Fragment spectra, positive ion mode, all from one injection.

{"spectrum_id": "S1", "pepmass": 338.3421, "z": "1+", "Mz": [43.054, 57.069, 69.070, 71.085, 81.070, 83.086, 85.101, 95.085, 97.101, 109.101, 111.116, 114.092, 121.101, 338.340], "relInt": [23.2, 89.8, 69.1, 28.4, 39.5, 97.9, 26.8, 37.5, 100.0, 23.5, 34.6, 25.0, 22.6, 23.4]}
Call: Likely formula C22H43NO ([M+H]+, ion C22H44NO+). Likely class: Fatty Acyls. Estimated probability 0.92.
Assigned peaks: 338.340 = precursor | 121.101 = C9H13+ | 114.092 = C6H12NO+ | 111.116 = C8H15+ | 109.101 = C8H13+ | 97.101 = C7H13+ | 95.085 = C7H11+ | 85.101 = C6H13+ | 83.086 = C6H11+ | 81.070 = C6H9+ | 71.085 = C5H11+ | 69.070 = C5H9+ | 57.069 = C4H9+ | 43.054 = C3H7+

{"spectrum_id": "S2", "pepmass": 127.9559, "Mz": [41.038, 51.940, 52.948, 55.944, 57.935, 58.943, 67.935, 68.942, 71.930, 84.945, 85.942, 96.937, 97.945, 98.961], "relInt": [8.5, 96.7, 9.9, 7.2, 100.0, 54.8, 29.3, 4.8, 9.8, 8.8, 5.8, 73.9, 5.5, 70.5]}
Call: Reads as inorganic or metal-containing ion. Estimated probability 0.80.

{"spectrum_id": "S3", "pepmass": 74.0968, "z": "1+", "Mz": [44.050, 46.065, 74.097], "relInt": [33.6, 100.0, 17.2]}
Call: The ion is C4H12N+. Possibly formed in the source. Estimated probability 0.98.
Assigned peaks: 74.097 = precursor | 46.065 = C2H8N+ (loss of C2H4) | 44.050 = C2H6N+ (loss of C2H6)

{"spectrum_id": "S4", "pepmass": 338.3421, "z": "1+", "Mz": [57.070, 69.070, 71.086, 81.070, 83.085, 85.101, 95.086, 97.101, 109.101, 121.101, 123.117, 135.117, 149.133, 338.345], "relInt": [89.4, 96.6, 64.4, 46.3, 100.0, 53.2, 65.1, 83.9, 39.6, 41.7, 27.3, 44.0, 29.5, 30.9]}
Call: Likely formula C22H43NO ([M+H]+, ion C22H44NO+). Estimated probability 0.90.
Assigned peaks: 338.345 = precursor | 149.133 = C11H17+ (loss of C11H27NO) | 135.117 = C10H15+ | 123.117 = C9H15+ | 121.101 = C9H13+ | 109.101 = C8H13+ | 97.101 = C7H13+ | 95.086 = C7H11+ | 85.101 = C6H13+ | 83.085 = C6H11+ | 81.070 = C6H9+ | 71.086 = C5H11+ | 69.070 = C5H9+ | 57.070 = C4H9+

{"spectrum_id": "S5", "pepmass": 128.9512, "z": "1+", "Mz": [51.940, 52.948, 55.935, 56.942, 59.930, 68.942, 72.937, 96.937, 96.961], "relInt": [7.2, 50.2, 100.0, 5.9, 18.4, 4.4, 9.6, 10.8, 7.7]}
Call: Reads as inorganic or metal-containing ion. Estimated probability 0.80.

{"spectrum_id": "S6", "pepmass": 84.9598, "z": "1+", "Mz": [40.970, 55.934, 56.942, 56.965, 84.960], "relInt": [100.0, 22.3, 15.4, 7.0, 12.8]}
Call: Reads as inorganic or metal-containing ion. Estimated probability 0.80.

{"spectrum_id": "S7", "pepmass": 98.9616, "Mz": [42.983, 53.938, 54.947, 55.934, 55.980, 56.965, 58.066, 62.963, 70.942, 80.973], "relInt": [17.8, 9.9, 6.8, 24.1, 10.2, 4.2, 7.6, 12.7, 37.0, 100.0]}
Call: Reads as inorganic or metal-containing ion. Estimated probability 0.80.

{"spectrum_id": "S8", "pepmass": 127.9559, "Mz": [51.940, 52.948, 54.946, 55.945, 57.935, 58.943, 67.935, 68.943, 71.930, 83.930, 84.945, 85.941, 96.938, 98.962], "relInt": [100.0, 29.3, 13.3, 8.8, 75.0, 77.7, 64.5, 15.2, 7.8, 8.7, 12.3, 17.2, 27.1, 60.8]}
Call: Reads as inorganic or metal-containing ion. Estimated probability 0.80.

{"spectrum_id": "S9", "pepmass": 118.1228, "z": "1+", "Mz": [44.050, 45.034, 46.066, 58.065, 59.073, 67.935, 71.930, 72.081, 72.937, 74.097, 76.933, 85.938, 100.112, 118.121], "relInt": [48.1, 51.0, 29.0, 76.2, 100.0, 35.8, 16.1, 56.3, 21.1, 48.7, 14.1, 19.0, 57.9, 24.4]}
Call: [M+H]+ of C6H15NO; best candidate, uncertain: N,N-Diethylethanolamine, CCN(CC)CCO. The call may need more than this one scan. Estimated probability 0.58.
Assigned peaks: 118.121 = precursor | 100.112 = C6H14N+ (loss of H2O) | 74.097 = C4H12N+ (loss of C2H4O) | 72.081 = C4H10N+ (loss of C2H6O) | 58.065 = C3H8N+ (loss of C3H8O) | 45.034 = C2H5O+ (loss of C4H11N) | 44.050 = C2H6N+ (loss of C4H10O)
Possible structures for C6H15NO [M+H]+ (probability): 0.58 N,N-Diethylethanolamine, CCN(CC)CCO | 0.42 something else

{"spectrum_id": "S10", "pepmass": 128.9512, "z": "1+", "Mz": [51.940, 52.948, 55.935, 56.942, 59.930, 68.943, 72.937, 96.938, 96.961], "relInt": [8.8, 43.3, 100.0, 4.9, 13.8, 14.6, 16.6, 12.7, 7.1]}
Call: Reads as inorganic or metal-containing ion. Estimated probability 0.80.

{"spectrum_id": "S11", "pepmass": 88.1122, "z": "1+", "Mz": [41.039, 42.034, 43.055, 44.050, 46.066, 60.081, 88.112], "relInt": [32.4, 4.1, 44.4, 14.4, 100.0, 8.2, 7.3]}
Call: Likely formula C5H13N ([M+H]+, ion C5H14N+). Likely class: Organonitrogen compounds. Estimated probability 0.89.
Assigned peaks: 88.112 = precursor | 60.081 = C3H10N+ (loss of C2H4) | 46.066 = C2H8N+ (loss of C3H6) | 44.050 = C2H6N+ (loss of C3H8) | 43.055 = C3H7+ (loss of C2H7N) | 41.039 = C3H5+ (loss of C2H9N)
Possible structures for C5H13N [M+H]+ (probability): 0.16 N-ethylpropan-1-amine, CCCNCC | 0.08 N,N-dimethylpropan-1-amine, CCCN(C)C | 0.04 N-ethylpropan-2-amine, CCNC(C)C | 0.03 methanidyl-methyl-propan-2-ylazanium, [CH2-][NH+](C)C(C)C | 0.69 something else

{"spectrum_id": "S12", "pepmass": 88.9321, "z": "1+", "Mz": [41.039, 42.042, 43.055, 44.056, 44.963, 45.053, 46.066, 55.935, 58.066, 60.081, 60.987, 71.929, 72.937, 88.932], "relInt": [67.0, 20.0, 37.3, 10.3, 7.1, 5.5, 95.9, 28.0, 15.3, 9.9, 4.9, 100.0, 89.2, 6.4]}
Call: Probably not a sample metabolite as such: iron adduct ion, FeHO2+. Estimated probability 0.97.

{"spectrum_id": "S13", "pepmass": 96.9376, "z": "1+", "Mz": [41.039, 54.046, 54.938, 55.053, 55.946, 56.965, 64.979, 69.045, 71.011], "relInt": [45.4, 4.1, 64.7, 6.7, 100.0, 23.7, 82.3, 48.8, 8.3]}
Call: Reads as inorganic or metal-containing ion. Estimated probability 0.80.

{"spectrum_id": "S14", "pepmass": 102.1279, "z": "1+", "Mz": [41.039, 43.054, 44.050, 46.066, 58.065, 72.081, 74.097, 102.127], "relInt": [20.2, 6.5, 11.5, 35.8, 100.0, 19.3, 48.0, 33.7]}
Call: [M+H]+ of C6H15N, probably Triethylamine, CCN(CC)CC. Likely class: Organonitrogen compounds. Estimated probability 0.80.
Assigned peaks: 102.127 = precursor | 74.097 = C4H12N+ (loss of C2H4) | 72.081 = C4H10N+ (loss of C2H6) | 58.065 = C3H8N+ (loss of C3H8) | 46.066 = C2H8N+ (loss of C4H8) | 44.050 = C2H6N+ (loss of C4H10) | 43.054 = C3H7+ (loss of C3H9N) | 41.039 = C3H5+ (loss of C3H11N)
Possible structures for C6H15N [M+H]+ (probability): 0.80 Triethylamine, CCN(CC)CC | 0.20 something else

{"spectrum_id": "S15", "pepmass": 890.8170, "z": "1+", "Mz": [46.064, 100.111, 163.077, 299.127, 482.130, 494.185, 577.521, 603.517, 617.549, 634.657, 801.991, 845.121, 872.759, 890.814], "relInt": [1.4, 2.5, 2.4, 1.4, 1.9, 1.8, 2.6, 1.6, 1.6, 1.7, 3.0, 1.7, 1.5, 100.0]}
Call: Best ion formula, uncertain: C56H108NO6+.

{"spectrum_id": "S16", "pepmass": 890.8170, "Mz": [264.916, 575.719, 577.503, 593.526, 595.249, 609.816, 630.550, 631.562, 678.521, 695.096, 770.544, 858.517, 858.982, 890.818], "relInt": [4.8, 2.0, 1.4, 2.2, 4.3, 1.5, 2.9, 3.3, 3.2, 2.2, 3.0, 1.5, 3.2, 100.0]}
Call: Best ion formula, uncertain: C56H108NO6+.

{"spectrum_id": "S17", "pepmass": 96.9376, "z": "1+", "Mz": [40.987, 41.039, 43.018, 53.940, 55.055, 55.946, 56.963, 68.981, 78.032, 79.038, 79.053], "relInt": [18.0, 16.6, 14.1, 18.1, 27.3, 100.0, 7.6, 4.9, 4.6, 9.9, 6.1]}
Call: Reads as inorganic or metal-containing ion. Estimated probability 0.80.

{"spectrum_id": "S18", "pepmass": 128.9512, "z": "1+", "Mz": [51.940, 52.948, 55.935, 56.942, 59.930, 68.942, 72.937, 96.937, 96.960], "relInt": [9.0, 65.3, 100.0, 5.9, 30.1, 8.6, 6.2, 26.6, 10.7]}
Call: Reads as inorganic or metal-containing ion. Estimated probability 0.80.

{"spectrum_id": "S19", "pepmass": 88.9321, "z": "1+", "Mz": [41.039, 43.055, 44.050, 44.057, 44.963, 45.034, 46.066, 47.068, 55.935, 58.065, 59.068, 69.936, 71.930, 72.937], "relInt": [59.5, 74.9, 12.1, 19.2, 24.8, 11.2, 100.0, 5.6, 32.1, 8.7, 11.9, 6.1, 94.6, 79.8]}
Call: Probably not a sample metabolite as such: iron adduct ion, FeHO2+. Estimated probability 0.97.

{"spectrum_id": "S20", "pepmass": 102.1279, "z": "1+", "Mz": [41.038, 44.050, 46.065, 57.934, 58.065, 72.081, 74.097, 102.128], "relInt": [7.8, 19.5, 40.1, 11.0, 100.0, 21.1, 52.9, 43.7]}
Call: [M+H]+ of C6H15N, probably Triethylamine, CCN(CC)CC. Likely class: Organonitrogen compounds. Estimated probability 0.80.
Assigned peaks: 102.128 = precursor | 74.097 = C4H12N+ (loss of C2H4) | 72.081 = C4H10N+ (loss of C2H6) | 58.065 = C3H8N+ (loss of C3H8) | 46.065 = C2H8N+ (loss of C4H8) | 44.050 = C2H6N+ (loss of C4H10) | 41.038 = C3H5+ (loss of C3H11N)
Possible structures for C6H15N [M+H]+ (probability): 0.80 Triethylamine, CCN(CC)CC | 0.20 something else

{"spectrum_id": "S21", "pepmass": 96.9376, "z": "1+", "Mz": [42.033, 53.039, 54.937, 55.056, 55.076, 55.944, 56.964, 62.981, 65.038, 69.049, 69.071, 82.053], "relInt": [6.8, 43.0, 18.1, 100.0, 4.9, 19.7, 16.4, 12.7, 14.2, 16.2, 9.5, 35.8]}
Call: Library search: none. Formula: undetermined.

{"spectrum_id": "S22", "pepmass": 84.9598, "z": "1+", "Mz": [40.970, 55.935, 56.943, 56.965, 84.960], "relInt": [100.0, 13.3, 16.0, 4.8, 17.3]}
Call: Reads as inorganic or metal-containing ion. Estimated probability 0.80.

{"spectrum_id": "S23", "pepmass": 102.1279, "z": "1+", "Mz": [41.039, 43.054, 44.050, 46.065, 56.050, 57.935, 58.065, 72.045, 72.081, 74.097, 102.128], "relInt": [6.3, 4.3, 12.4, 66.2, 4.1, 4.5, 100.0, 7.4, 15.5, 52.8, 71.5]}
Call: [M+H]+ of C6H15N, probably Triethylamine, CCN(CC)CC. Likely class: Organonitrogen compounds. Estimated probability 0.80.
Assigned peaks: 102.128 = precursor | 74.097 = C4H12N+ (loss of C2H4) | 72.081 = C4H10N+ (loss of C2H6) | 58.065 = C3H8N+ (loss of C3H8) | 46.065 = C2H8N+ (loss of C4H8) | 44.050 = C2H6N+ (loss of C4H10) | 43.054 = C3H7+ (loss of C3H9N) | 41.039 = C3H5+ (loss of C3H11N)
Possible structures for C6H15N [M+H]+ (probability): 0.80 Triethylamine, CCN(CC)CC | 0.20 something else

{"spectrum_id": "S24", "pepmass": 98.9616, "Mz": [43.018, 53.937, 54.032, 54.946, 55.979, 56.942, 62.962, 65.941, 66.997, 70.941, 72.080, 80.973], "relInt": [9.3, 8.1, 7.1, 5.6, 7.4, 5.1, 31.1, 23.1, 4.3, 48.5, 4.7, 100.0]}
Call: Reads as inorganic or metal-containing ion. Estimated probability 0.80.

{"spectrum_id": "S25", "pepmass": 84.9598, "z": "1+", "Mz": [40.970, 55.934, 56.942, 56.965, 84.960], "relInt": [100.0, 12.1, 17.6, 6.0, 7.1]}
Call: Reads as inorganic or metal-containing ion. Estimated probability 0.80.

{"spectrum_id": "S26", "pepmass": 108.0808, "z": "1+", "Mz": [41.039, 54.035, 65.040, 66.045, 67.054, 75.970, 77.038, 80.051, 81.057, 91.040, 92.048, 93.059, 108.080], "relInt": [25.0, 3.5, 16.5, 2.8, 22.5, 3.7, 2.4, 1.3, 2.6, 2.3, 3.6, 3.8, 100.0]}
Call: Best ion formula, uncertain: C7H10N+. The call may need more than this one scan. Estimated probability 0.84.
Assigned peaks: 108.080 = precursor | 77.038 = C6H5+ (loss of CH5N) | 67.054 = C5H7+ (loss of C2H3N) | 41.039 = C3H5+ (loss of C4H5N)

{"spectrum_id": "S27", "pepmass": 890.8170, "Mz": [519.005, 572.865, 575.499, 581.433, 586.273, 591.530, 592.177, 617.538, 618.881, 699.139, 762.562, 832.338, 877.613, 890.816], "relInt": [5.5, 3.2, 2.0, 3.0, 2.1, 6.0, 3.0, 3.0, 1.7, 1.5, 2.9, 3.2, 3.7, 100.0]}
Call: Best ion formula, uncertain: C56H108NO6+.

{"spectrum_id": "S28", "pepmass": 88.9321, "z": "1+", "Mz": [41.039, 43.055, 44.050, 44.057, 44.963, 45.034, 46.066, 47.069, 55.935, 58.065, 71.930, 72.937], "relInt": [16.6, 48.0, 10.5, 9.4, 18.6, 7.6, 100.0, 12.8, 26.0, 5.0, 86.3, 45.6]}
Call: Probably not a sample metabolite as such: iron adduct ion, FeHO2+. Estimated probability 0.97.

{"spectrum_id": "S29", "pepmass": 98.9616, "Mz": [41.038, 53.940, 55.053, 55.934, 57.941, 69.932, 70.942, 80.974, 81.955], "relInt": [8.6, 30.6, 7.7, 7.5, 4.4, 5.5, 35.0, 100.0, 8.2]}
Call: Reads as inorganic or metal-containing ion. Estimated probability 0.80.

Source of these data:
Source: Homo sapiens
MS platform: 6545 Q-TOF LC/MS
Dose: 40 uL injection
Title: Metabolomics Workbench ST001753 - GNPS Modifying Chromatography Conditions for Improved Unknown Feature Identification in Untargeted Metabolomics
Keywords: GNPS
